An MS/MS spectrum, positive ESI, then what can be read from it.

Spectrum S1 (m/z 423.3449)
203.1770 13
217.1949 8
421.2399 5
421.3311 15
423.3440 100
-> Ion formula probably C24H48NaO4+. It comes off at 9.0 min.
Assigned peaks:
- 217.1949 = C16H25+
- 423.3440 = C24H48NaO4+ precursor

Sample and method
Organism or sample type: Cyanobacteria
Mass spectrometer: maXis
Data set: Cyanobacteria Plate 32 33 34
MassIVE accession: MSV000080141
